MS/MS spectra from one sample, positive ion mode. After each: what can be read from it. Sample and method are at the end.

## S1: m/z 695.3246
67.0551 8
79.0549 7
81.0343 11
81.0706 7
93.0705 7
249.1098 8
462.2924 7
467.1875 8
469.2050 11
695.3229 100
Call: No confident match or formula. Collision energy 27.5.

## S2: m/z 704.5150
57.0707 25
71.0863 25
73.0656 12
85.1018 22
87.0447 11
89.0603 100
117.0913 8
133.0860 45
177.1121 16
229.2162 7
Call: [M+NH4]+ of C34H70O13; a weak lead is CCCCCCCCCCOCCOCCOCCOCCOCCOCCOCCOCCOCCOCCOCCOCCO or something close to it. Class: Organooxygen compounds. (p = 0.57). Collision energy 27.5.
Assigned peaks: 57.0707: C4H9+; 71.0863: C5H11+; 73.0656: C4H9O+; 85.1018: C6H13+; 87.0447: C4H7O2+; 89.0603: C4H9O2+; 117.0913: C6H13O2+; 133.0860: C6H13O3+; 177.1121: C8H17O4+; 229.2162: C14H29O2+
Structure candidates for C34H70O13 [M+NH4]+, most likely first: CCCCCCCCCCOCCOCCOCCOCCOCCOCCOCCOCCOCCOCCOCCOCCO, p=57%; other, p=43%

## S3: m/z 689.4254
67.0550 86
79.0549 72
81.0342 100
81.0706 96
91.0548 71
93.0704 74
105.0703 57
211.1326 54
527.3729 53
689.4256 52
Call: Neutral losses: C6H10O5 to 527.3729. Fragments with one fitting formula: 105.0703 C8H9+, 93.0704 C7H9+. Collision energy 27.5.

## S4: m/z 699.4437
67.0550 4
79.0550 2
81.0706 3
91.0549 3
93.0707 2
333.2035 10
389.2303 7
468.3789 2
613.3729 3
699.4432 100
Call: Not annotated. Collision energy 27.5.

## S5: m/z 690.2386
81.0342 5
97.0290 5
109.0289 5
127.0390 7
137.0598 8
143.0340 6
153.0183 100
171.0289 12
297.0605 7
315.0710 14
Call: [M+NH4]+ of C33H36O15; a weak lead is COc1cc(C2OCC3C(c4ccc(OC5OC(COC(=O)c6cc(O)c(O)c(O)c6)C(O)C(O)C5O)c(OC)c4)OCC23)ccc1O or something close to it. Class: Lignan glycosides. (p = 0.50). Collision energy 27.5.
Assigned peaks: 81.0342: C5H5O+; 97.0290: C5H5O2+; 109.0289: C6H5O2+; 127.0390: C6H7O3+; 137.0598: C8H9O2+; 143.0340: C6H7O4+; 153.0183: C7H5O4+; 171.0289: C7H7O5+; 297.0605: C13H13O8+; 315.0710: C13H15O9+

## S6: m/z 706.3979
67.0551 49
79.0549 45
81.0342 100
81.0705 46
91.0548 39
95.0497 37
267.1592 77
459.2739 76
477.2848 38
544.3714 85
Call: C34H60NO14+; most likely C34H56O14 as [M+NH4]+. No structure assigned. (p = 0.77). Collision energy 27.5.
Assigned peaks: 67.0551: C5H7+; 79.0549: C6H7+; 81.0342: C5H5O+; 81.0705: C6H9+; 91.0548: C7H7+; 95.0497: C6H7O+; 267.1592: C15H23O4+

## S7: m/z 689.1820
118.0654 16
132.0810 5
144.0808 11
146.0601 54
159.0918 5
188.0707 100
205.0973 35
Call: Candidate ion formulas, none certain: C31H33N2O16+ (90% of fragment height). Assuming C31H33N2O16+: main product ions: 205.0973 C11H13N2O2+, 188.0707 C11H10NO2+, 159.0918 C10H11N2+, 146.0601 C9H8NO+, 144.0808 C10H10N+, 132.0810 C9H10N+, 118.0654 C8H8N+. Collision energy 27.5.

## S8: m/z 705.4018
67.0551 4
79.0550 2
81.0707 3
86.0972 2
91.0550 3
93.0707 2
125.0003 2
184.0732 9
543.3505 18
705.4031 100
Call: Neutral losses: C6H10O5 to 543.3505. Collision energy 27.5.

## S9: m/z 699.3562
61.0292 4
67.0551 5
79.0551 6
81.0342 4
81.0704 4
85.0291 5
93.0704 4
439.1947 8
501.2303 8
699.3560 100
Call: Best ion formula, uncertain: C33H56NaO14+. (p = 0.77). Collision energy 27.5.
Assigned peaks: 61.0292: C2H5O2+; 67.0551: C5H7+; 79.0551: C6H7+; 81.0342: C5H5O+; 81.0704: C6H9+; 85.0291: C4H5O2+; 93.0704: C7H9+; 439.1947: C20H32NaO9+; 501.2303: C22H38NaO11+ (loss of C11H18O3); 699.3560: C33H56NaO14+ (precursor)

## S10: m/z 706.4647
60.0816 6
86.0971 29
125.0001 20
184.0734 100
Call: Composition C36H69NO10P+; not identified further. Class: Glycerophospholipids. (p = 0.98). Collision energy 27.5.
Assigned peaks: 60.0816: C3H10N+; 86.0971: C5H12N+; 125.0001: C2H6O4P+; 184.0734: C5H15NO4P+

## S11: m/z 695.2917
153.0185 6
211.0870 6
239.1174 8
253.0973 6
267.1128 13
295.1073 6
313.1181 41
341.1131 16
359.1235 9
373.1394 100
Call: C35H43N4O11+; most likely C35H42N4O11 as [M+H]+. No structure assigned. (p = 0.80). Collision energy 27.5.
Assigned peaks: 153.0185: C7H5O4+; 211.0870: C13H11N2O+; 239.1174: C15H15N2O+; 253.0973: C15H13N2O2+; 267.1128: C16H15N2O2+; 295.1073: C17H15N2O3+; 313.1181: C17H17N2O4+; 341.1131: C18H17N2O5+; 359.1235: C18H19N2O6+; 373.1394: C19H21N2O6+

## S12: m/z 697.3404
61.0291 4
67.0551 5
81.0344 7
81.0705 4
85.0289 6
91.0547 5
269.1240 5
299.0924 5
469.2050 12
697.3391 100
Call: Best ion formula, uncertain: C33H54NaO14+. (p = 0.64). Collision energy 27.5.
Assigned peaks: 61.0291: C2H5O2+; 67.0551: C5H7+; 81.0344: C5H5O+; 81.0705: C6H9+; 85.0289: C4H5O2+; 91.0547: C7H7+; 269.1240: C10H21O8+; 299.0924: C17H15O5+; 469.2050: C21H34NaO10+; 697.3391: C33H54NaO14+ (precursor)

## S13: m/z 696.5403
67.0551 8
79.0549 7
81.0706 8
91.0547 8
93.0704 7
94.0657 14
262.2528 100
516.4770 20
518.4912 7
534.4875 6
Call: Tentatively the lipid HexCer 34:3;O2 (C40H73NO8, [M+H]+). (p = 0.55). Collision energy 27.5.
Assigned peaks: 67.0551: C5H7+; 79.0549: C6H7+; 81.0706: C6H9+; 91.0547: C7H7+; 93.0704: C7H9+; 94.0657: C6H8N+; 262.2528: C18H32N+; 516.4770: C34H62NO2+ (loss of C6H12O6); 534.4875: C34H64NO3+ (loss of C6H10O5)

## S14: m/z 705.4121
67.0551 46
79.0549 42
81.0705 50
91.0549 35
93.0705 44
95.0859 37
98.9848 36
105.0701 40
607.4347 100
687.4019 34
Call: Neutral losses: H2O to 687.4019, H3PO4 to 607.4347. Fragments with one fitting formula: 105.0701 C8H9+, 95.0859 C7H11+. Collision energy 27.5.

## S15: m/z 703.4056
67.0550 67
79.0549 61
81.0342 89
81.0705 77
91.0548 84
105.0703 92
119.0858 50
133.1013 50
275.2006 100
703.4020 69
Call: Fragments with one fitting formula: 133.1013 C10H13+, 119.0858 C9H11+, 105.0703 C8H9+. Collision energy 27.5.

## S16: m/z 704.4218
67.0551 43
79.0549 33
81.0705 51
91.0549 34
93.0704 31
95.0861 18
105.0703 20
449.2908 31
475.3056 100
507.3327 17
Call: Composition C35H62NO13+; not identified further. (p = 0.93). Collision energy 27.5.
Assigned peaks: 67.0551: C5H7+; 79.0549: C6H7+; 81.0705: C6H9+; 91.0549: C7H7+; 93.0704: C7H9+; 95.0861: C7H11+; 105.0703: C8H9+; 449.2908: C26H41O6+; 507.3327: C29H47O7+ (loss of C6H15NO6)

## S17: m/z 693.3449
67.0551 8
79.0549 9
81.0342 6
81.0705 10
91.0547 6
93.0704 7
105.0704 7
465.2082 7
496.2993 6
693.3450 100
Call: C34H54NaO13+; most likely C34H54O13 as [M+Na]+. No structure assigned. (p = 0.80). Collision energy 27.5.
Assigned peaks: 67.0551: C5H7+; 79.0549: C6H7+; 81.0342: C5H5O+; 81.0705: C6H9+; 91.0547: C7H7+; 93.0704: C7H9+; 105.0704: C8H9+; 693.3450: C34H54NaO13+ (precursor)

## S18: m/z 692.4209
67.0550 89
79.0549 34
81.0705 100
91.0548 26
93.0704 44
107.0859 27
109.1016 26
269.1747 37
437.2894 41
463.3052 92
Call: Best ion formula, uncertain: C34H62NO13+. (p = 0.63). Collision energy 27.5.
Assigned peaks: 67.0550: C5H7+; 79.0549: C6H7+; 81.0705: C6H9+; 91.0548: C7H7+; 93.0704: C7H9+; 107.0859: C8H11+; 109.1016: C8H13+; 269.1747: C15H25O4+; 437.2894: C25H41O6+

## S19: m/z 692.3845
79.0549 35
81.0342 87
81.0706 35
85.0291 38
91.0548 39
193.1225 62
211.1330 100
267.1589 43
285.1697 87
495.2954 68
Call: Tentatively the lipid MGDG 24:4;O4 (C33H54O14, [M+NH4]+). (p = 0.56). Collision energy 27.5.
Assigned peaks: 79.0549: C6H7+; 81.0342: C5H5O+; 81.0706: C6H9+; 85.0291: C4H5O2+; 91.0548: C7H7+; 193.1225: C12H17O2+; 211.1330: C12H19O3+; 267.1589: C15H23O4+; 285.1697: C15H25O5+; 495.2954: C27H43O8+ (loss of C6H15NO6)

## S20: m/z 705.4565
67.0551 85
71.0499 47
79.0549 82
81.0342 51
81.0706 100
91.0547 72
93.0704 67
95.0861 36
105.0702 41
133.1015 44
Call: Fragments with one fitting formula: 133.1015 C10H13+, 105.0702 C8H9+, 95.0861 C7H11+, 93.0704 C7H9+, 91.0547 C7H7+. Collision energy 27.5.

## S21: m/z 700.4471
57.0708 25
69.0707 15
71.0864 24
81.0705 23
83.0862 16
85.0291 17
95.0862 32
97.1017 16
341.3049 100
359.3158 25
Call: Best ion formula, uncertain: C33H66NO14+. Collision energy 27.5.
Assigned peaks: 57.0708: C4H9+; 69.0707: C5H9+; 71.0864: C5H11+; 81.0705: C6H9+; 83.0862: C6H11+; 85.0291: C4H5O2+; 95.0862: C7H11+; 97.1017: C7H13+; 341.3049: C21H41O3+; 359.3158: C21H43O4+

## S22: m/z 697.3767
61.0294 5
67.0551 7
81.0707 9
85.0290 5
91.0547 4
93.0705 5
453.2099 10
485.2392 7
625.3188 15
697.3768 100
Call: Best ion formula, uncertain: C34H58NaO13+. (p = 0.56). Collision energy 27.5.
Assigned peaks: 61.0294: C2H5O2+; 67.0551: C5H7+; 81.0707: C6H9+; 85.0290: C4H5O2+; 91.0547: C7H7+; 93.0705: C7H9+; 453.2099: C21H34NaO9+; 485.2392: C24H37O10+; 625.3188: C30H50NaO12+ (loss of C4H8O); 697.3768: C34H58NaO13+ (precursor)

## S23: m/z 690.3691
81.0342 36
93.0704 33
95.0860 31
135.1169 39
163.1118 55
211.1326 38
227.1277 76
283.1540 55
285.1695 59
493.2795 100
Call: Tentatively the lipid MGDG 24:5;O4 (C33H52O14, [M+NH4]+). (p = 0.52). Collision energy 27.5.
Assigned peaks: 81.0342: C5H5O+; 93.0704: C7H9+; 95.0860: C7H11+; 135.1169: C10H15+; 163.1118: C11H15O+; 211.1326: C12H19O3+; 227.1277: C12H19O4+; 283.1540: C15H23O5+; 285.1695: C15H25O5+; 493.2795: C27H41O8+ (loss of C6H15NO6)

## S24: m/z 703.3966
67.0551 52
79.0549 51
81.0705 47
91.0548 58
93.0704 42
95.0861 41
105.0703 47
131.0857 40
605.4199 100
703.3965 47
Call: Neutral losses: H3PO4 to 605.4199. Fragments with one fitting formula: 131.0857 C10H11+, 105.0703 C8H9+, 95.0861 C7H11+, 93.0704 C7H9+, 91.0548 C7H7+. Collision energy 27.5.

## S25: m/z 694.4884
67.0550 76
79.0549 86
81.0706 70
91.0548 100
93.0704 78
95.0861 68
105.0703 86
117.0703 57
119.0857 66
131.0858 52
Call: Fragments with one fitting formula: 131.0858 C10H11+, 119.0857 C9H11+, 117.0703 C9H9+, 105.0703 C8H9+. Collision energy 27.5.

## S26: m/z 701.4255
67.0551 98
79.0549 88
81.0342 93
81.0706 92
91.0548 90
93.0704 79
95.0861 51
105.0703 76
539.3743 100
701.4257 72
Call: Best ion formula, uncertain: C40H61O10+. (p = 0.80). Collision energy 27.5.
Assigned peaks: 67.0551: C5H7+; 79.0549: C6H7+; 81.0342: C5H5O+; 81.0706: C6H9+; 91.0548: C7H7+; 93.0704: C7H9+; 95.0861: C7H11+; 105.0703: C8H9+; 539.3743: C34H51O5+ (loss of C6H10O5); 701.4257: C40H61O10+ (precursor)

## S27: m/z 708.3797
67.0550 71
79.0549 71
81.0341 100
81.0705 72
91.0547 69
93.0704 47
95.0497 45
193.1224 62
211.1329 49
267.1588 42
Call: C33H58NO15+; most likely C33H54O15 as [M+NH4]+. No structure assigned. (p = 0.85). Collision energy 27.5.
Assigned peaks: 67.0550: C5H7+; 79.0549: C6H7+; 81.0341: C5H5O+; 81.0705: C6H9+; 91.0547: C7H7+; 93.0704: C7H9+; 95.0497: C6H7O+; 193.1224: C12H17O2+; 211.1329: C12H19O3+; 267.1588: C15H23O4+

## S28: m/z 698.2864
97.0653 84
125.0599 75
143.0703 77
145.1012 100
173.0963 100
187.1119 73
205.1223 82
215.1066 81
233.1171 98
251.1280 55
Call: Candidate ion formulas, none certain: C29H48NO18+ (89% of fragment height). The first would be C29H44O18 as [M+NH4]+. Assuming C29H48NO18+: main product ions: 251.1280 C14H19O4+, 233.1171 C14H17O3+, 215.1066 C14H15O2+, 205.1223 C13H17O2+, 187.1119 C13H15O+, 173.0963 C12H13O+, 145.1012 C11H13+, 143.0703 C7H11O3+, 125.0599 C7H9O2+, 97.0653 C6H9O+. Collision energy 27.5.

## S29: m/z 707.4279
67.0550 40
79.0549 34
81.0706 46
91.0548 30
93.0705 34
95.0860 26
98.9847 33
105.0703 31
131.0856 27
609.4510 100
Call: Best ion formula, uncertain: C39H64O9P+. (p = 0.81). Collision energy 27.5.
Assigned peaks: 67.0550: C5H7+; 79.0549: C6H7+; 81.0706: C6H9+; 91.0548: C7H7+; 93.0705: C7H9+; 95.0860: C7H11+; 98.9847: H4O4P+; 105.0703: C8H9+; 131.0856: C10H11+; 609.4510: C39H61O5+ (loss of H3PO4)

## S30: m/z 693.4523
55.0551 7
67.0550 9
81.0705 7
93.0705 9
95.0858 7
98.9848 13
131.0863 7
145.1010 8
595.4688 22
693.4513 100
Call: Fragments with one fitting formula: 145.1010 C11H13+, 95.0858 C7H11+. Collision energy 27.5.

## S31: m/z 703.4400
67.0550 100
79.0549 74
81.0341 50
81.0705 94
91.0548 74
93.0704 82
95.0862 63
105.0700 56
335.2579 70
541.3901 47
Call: Fragments with one fitting formula: 105.0700 C8H9+, 93.0704 C7H9+. Collision energy 27.5.

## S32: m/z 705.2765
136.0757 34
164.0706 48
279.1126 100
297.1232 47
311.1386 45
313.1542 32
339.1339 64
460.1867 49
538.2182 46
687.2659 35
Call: Neutral losses: H2O to 687.2659. Fragments with one fitting formula: 136.0757 C8H10NO+. Candidate ion formulas, none certain: C36H41N4O11+ (100% of fragment height). Collision energy 27.5.

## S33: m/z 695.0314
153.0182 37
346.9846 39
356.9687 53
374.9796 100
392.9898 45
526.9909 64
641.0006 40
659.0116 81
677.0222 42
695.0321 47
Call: Neutral losses: H2O to 677.0222, 2 H2O to 659.0116, 3 H2O to 641.0006. Collision energy 27.5.

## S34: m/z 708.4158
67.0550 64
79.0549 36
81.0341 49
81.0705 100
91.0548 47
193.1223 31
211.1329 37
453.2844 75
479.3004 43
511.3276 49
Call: C34H62NO14+; most likely C34H58O14 as [M+NH4]+. No structure assigned. (p = 0.86). Collision energy 27.5.
Assigned peaks: 67.0550: C5H7+; 79.0549: C6H7+; 81.0341: C5H5O+; 81.0705: C6H9+; 91.0548: C7H7+; 193.1223: C12H17O2+; 211.1329: C12H19O3+; 453.2844: C25H41O7+; 511.3276: C28H47O8+ (loss of C6H15NO6)

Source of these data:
Organism listed for the study: Indigofera bungeana
MS platform: Q Exactive
Study: Reference metabolome of Indigofera bungeana, several tissues, redundant spectra removed
